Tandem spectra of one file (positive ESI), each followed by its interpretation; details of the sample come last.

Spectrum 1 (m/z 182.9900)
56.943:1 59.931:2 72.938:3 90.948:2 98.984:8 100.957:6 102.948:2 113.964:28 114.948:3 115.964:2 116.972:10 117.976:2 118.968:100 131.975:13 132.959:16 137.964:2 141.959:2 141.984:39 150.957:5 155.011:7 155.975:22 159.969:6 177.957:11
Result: Likely inorganic or metal-containing ion. Retention time: 469 s.

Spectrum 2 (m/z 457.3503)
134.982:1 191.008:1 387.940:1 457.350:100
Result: Ion formula probably C24H50NaO6+. Another ion of the same compound would help confirm this. Retention time: 461 s.

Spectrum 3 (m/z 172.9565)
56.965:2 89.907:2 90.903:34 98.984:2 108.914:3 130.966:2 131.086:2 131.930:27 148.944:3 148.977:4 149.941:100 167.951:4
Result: Likely inorganic or metal-containing ion. Retention time: 469 s.

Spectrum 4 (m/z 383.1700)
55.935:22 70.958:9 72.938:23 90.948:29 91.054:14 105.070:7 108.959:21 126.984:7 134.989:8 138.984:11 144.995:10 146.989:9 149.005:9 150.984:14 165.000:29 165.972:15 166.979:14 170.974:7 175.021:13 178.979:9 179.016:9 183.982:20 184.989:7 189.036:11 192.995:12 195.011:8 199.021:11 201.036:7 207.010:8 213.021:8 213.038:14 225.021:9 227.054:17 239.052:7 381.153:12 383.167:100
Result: Likely iron adduct ion: FeC13H33N3O6+. A better scan would help confirm this. Retention time: 457 s.

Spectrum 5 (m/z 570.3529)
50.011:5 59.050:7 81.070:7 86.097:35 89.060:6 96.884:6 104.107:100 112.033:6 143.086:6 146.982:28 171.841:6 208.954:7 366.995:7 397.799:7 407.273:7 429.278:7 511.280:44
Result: Tentatively the lipid LPC 20:2 (C28H54NO7P, [M+Na]+). Retention time: 465 s.
Peak formulas, by exact mass: 59.050: C3H7O+ | 81.070: C6H9+ | 86.097: C5H12N+ | 104.107: C5H14NO+ | 143.086: C11H11+ | 146.982: C2H5NaO4P+ | 429.278: C23H42O5P+ | 511.280: C25H45NaO7P+

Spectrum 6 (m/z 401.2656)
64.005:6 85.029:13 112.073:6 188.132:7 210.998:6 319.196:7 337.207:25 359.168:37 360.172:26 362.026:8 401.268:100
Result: Ion formula probably C23H38NaO4+. Another ion of the same compound would help confirm this. Retention time: 465 s.

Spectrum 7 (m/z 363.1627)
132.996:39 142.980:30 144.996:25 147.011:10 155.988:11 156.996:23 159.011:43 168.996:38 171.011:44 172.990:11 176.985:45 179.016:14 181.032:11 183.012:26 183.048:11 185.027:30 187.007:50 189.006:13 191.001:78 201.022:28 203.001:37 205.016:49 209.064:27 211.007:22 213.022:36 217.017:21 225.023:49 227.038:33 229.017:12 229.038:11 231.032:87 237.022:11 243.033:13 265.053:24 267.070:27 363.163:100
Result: Tentative formulas, best first: C20H25ClFN2O+ 0.22. Retention time: 462 s.

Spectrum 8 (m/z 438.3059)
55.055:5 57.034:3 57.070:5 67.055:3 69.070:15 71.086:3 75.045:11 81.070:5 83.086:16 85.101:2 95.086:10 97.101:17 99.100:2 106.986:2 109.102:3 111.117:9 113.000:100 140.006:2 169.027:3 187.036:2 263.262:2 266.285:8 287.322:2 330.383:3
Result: Fragments with one fitting formula: 111.117 C8H15+, 97.101 C7H13+, 95.086 C7H11+, 83.086 C6H11+, 81.070 C6H9+, 75.045 C3H7O2+, 69.070 C5H9+, 57.070 C4H9+, 55.055 C4H7+. Retention time: 473 s.

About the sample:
Organism or sample type: Mus musculus
Mass spectrometer: Q Exactive
Study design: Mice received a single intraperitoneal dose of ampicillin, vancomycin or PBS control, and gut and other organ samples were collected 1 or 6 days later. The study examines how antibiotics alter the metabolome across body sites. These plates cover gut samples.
Extract: methanol-water (1:1)
Method: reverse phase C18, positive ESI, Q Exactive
Study: ABX 3D Mouse Plates 1-16
Accession: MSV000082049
